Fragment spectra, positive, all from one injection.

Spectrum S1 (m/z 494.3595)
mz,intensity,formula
86.097,100,C5H12N+
264.232,41,C17H30NO+
466.365,25,C26H48N3O4+ loss of CO
154.159,19,C10H20N+
203.139,18,C9H19N2O3+
282.243,14,C17H32NO2+
292.228,13,C18H30NO2+
158.118,13,C8H16NO2+
310.237,13,C18H32NO3+ loss of C9H16N2O2
353.276,10,
271.202,10,C14H27N2O3+
112.112,10,C7H14N+
225.196,9,C13H25N2O+
161.133,8,C12H17+
95.086,8,C7H11+
253.192,7,C14H25N2O2+
179.144,5,C12H19O+
81.070,5,C6H9+
137.133,5,C10H17+
196.170,5,C12H22NO+
423.322,4,C24H43N2O4+ loss of C3H5NO
494.361,4,precursor
Annotation: Likely formula C27H47N3O5 ([M+H]+, ion C27H48N3O5+). Eluted at 5.2 min.

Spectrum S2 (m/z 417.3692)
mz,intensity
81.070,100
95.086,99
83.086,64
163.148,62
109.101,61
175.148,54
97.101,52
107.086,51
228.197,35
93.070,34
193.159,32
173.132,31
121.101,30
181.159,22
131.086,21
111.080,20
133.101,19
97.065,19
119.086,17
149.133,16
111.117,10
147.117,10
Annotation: Tentative formulas, best first: C23H49N2O4+ (score 0.70, explains 100%). Assuming C23H49N2O4+: main product ions: 228.197 C13H26NO2+, 193.159 C13H21O+, 181.159 C12H21O+, 175.148 C13H19+, 173.132 C13H17+, 163.148 C12H19+, 149.133 C11H17+, 147.117 C11H15+, 133.101 C10H13+, 131.086 C10H11+, 121.101 C9H13+, 119.086 C9H11+, 111.117 C8H15+, 111.080 C7H11O+, 109.101 C8H13+, 107.086 C8H11+, 97.101 C7H13+, 97.065 C6H9O+, 95.086 C7H11+, 93.070 C7H9+, 83.086 C6H11+, 81.070 C6H9+. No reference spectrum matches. Eluted at 5.8 min.

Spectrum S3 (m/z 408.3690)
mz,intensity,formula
89.060,100,
133.086,43,
391.341,40,C22H47O5+ loss of NH3
195.123,36,C8H19O5+
85.101,15,C6H13+
177.112,12,
151.097,8,C6H15O4+
Annotation: Tentatively 2-[2-[2-(2-tetradecoxyethoxy)ethoxy]ethoxy]ethanol, CCCCCCCCCCCCCCOCCOCCOCCOCCO or a related isomer (C22H46O5, [M+NH4]+). Eluted at 5.7 min.
Candidates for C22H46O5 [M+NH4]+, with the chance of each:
  2-[2-[2-(2-tetradecoxyethoxy)ethoxy]ethoxy]ethanol, CCCCCCCCCCCCCCOCCOCCOCCOCCO 69%
  other 31%

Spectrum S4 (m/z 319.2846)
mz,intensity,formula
89.060,100,
151.097,31,C6H15O4+ loss of C12H24
85.101,15,C6H13+
133.086,14,
Annotation: Likely Triethylene Glycol Monododecyl Ether, CCCCCCCCCCCCOCCOCCOCCO or a close isomer (C18H38O4, [M+H]+). Likely class: Organooxygen compounds. Eluted at 5.5 min.
Candidates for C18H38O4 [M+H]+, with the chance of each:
  Triethylene Glycol Monododecyl Ether, CCCCCCCCCCCCOCCOCCOCCO 80%
  other 20%

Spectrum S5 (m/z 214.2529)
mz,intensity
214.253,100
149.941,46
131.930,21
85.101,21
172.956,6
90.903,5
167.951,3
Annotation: Tentative composition C14H32N+. Eluted at 5.0 min.

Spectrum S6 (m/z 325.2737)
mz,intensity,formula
325.274,100,precursor
95.086,26,C7H11+
83.086,22,C6H11+
97.101,18,C7H13+
81.070,17,C6H9+
172.043,16,
121.101,16,C9H13+
135.117,15,C10H15+ loss of C10H22O3
128.053,12,
93.070,11,C7H9+
109.101,10,C8H13+
146.027,9,
190.032,8,
149.132,7,C11H17+ loss of C9H20O3
107.086,5,C8H11+
111.117,5,C8H15+
123.116,2,C9H15+
80.948,2,
Annotation: Likely formula C20H38O4 ([M+H-H2O]+, ion C20H37O3+). Eluted at 5.0 min.

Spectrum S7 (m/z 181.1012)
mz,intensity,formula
181.101,100,precursor
166.078,24,C13H10+•
140.068,12,
165.070,6,C13H9+ loss of CH4
111.969,6,
153.070,4,C12H9+ loss of C2H4
116.972,3,
123.080,2,
139.963,1,
139.988,1,
157.974,1,
Annotation: Tentative composition C14H13+. Eluted at 4.0 min.

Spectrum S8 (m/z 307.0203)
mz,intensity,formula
307.020,100,precursor
219.989,80,C10H6NOS2+ loss of C3H5NO2
261.015,50,C12H9N2OS2+ loss of CH2O2
203.027,30,C10H7N2OS+ loss of C3H4O2S
86.990,6,C3H3OS+
229.044,5,C12H9N2OS+ loss of CH2O2S
Annotation: [M+H]+ of C13H10N2O3S2; best candidate, uncertain: O=C(O)C1CSC(c2csc(-c3ccccc3O)n2)=N1. Eluted at 3.9 min.
Candidates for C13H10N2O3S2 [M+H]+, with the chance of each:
  O=C(O)C1CSC(c2csc(-c3ccccc3O)n2)=N1 55%
  C=COc1ccc2nc(C3=NC(C(=O)O)CS3)sc2c1 6%
  O=C(O)C1CSC(C=Cc2nc3ccc(O)cc3s2)=N1 3%
  other 36%

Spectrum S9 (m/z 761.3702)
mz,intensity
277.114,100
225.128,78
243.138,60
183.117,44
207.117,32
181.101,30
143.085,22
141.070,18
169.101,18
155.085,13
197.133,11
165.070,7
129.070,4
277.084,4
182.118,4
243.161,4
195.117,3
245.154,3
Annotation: Fragments with one fitting formula: 169.101 C13H13+, 155.085 C12H11+, 143.085 C11H11+, 141.070 C11H9+. Formula: undetermined. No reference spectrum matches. Eluted at 4.2 min.

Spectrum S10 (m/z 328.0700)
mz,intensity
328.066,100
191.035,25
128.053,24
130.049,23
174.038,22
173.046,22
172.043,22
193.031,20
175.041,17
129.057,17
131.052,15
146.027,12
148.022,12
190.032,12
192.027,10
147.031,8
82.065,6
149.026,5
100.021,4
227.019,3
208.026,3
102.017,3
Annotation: Fragments with one fitting formula: 82.065 C5H8N+. Formula: undetermined. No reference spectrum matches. Eluted at 3.8 min.

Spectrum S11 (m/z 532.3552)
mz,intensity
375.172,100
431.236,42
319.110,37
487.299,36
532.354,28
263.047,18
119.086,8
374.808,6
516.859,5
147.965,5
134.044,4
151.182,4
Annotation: Precursor loses C2H7N to 487.299. Tentative formulas, best first: C31H51NO4P+ (score 0.77, explains 81%). Top candidate: [M+H]+ of C31H50NO4P. Assuming C31H51NO4P+: peaks explained: 487.299 C29H44O4P+, 431.236 C25H36O4P+, 375.172 C21H28O4P+, 319.110 C17H20O4P+, 263.047 C13H12O4P+, 119.086 C9H11+. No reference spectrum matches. Eluted at 5.6 min.

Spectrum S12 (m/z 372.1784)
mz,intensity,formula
354.168,100,C19H25NNaO4+ loss of H2O
372.179,26,precursor
128.032,14,C3H7NNaO3+
336.156,8,
Annotation: Likely formula C19H27NO5 ([M+Na]+, ion C19H27NNaO5+). Eluted at 3.4 min.

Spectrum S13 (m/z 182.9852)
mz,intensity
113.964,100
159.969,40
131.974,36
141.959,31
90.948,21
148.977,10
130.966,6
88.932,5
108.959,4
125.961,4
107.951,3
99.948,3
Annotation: Likely inorganic or metal-containing ion. Eluted at 3.1 min.

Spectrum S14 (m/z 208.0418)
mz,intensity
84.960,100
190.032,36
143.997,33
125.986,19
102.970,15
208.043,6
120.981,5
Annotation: Composition C10H10NO2S+; not identified further. Possibly formed in the source. Some main peaks are unassigned, so the spectrum may be mixed. Eluted at 3.6 min.

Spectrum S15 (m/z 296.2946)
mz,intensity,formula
296.295,100,precursor
102.091,21,C5H12NO+ loss of C14H26
83.086,12,C6H11+
97.101,9,C7H13+ loss of C12H25NO
90.977,2,
116.107,1,C6H14NO+ loss of C13H24
80.948,1,
173.946,1,
111.117,1,C8H15+ loss of C11H23NO
115.946,1,
91.980,1,
100.115,1,
Annotation: Likely formula C19H37NO ([M+H]+, ion C19H38NO+). Eluted at 5.5 min.

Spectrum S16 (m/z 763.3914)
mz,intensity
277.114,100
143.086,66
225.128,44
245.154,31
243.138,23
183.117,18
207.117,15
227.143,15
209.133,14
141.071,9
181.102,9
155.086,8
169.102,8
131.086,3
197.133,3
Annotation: Fragments with one fitting formula: 169.102 C13H13+, 155.086 C12H11+, 143.086 C11H11+, 141.071 C11H9+. Formula: undetermined. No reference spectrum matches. Eluted at 4.2 min.

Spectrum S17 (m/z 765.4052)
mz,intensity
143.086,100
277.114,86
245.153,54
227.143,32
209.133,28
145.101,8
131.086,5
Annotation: Fragments with one fitting formula: 145.101 C11H13+, 143.086 C11H11+. Formula: undetermined. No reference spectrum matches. Eluted at 4.3 min.

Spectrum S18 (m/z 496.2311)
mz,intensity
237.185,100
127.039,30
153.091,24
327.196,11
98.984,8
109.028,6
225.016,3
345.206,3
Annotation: Tentative formulas, best first: C21H39NO10P+ (score 0.50, explains 95%); C26H35NNaO7+ (score 0.43, explains 95%). Assuming C21H39NO10P+: peaks explained: 237.185 C15H25O2+, 153.091 C9H13O2+, 127.039 C6H7O3+, 109.028 C6H5O2+, 98.984 H4O4P+. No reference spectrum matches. Eluted at 3.3 min.

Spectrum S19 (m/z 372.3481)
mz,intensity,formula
106.086,100,C4H12NO2+
88.076,45,C4H10NO+
372.348,21,precursor
311.294,18,C20H39O2+ loss of C2H7NO
354.339,4,
283.265,4,
Annotation: Likely N,N-bis(2-hydroxyethyl)octadecanamide, CCCCCCCCCCCCCCCCCC(=O)N(CCO)CCO or a close isomer (C22H45NO3, [M+H]+). Likely class: Fatty Acyls. Eluted at 5.7 min.
Candidates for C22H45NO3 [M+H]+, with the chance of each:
  N,N-bis(2-hydroxyethyl)octadecanamide, CCCCCCCCCCCCCCCCCC(=O)N(CCO)CCO 77%
  other 23%

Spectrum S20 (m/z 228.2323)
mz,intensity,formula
228.232,100,precursor
163.965,29,
84.081,16,C5H10N+ loss of C9H20O
116.952,15,
83.086,15,C6H11+ loss of C8H19NO
97.101,10,C7H13+ loss of C7H17NO
81.070,9,C6H9+ loss of C8H21NO
95.086,9,C7H11+ loss of C7H19NO
134.962,8,
118.968,5,
117.959,4,
210.222,4,C14H28N+ loss of H2O
109.101,3,C8H13+ loss of C6H17NO
142.991,3,
119.975,2,
116.960,2,
Annotation: Tentative composition C14H30NO+. The call may need more than this one scan. Eluted at 4.8 min.
Candidates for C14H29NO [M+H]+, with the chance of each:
  N-tetradecylidenehydroxylamine, CCCCCCCCCCCCCC=NO 14%
  other 86%

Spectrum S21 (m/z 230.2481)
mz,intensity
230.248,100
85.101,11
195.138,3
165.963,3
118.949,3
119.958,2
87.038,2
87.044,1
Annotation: Composition C14H32NO+; not identified further. Eluted at 5.0 min.

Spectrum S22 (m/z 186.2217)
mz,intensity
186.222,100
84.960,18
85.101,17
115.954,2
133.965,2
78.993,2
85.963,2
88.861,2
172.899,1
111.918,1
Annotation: Composition C12H28N+; not identified further. Eluted at 4.6 min.

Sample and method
Organism or sample type: Pseudomonas chlororaphis and Bacillus amyloliquefaciens
Acquired on: Q Exactive
Study design: Interaction between Pseudomonas chlororaphis PCL1606 and Bacillus amyloliquefaciens FZB42 on King's B agar was studied by metabolomics. Monocultures, co-cultures with wild-type Bacillus and with a glpK mutant (Mut5) were sampled at 24 and 48 h, alongside medium controls.
Preparation in this study: Agar sections of colonies extracted; UHPLC C18 (Kinetex 50x2 mm) with water/acetonitrile formic acid gradient; Q Exactive positive mode DDA MS/MS.
Strain: PCL1606
Treatment: co-culture with glpK mutant Bacillus
Time: 48 h
Medium: King's B agar
Title: PCL1606-amyloliquefaciens defin
Keywords: bacterial interactions
MassIVE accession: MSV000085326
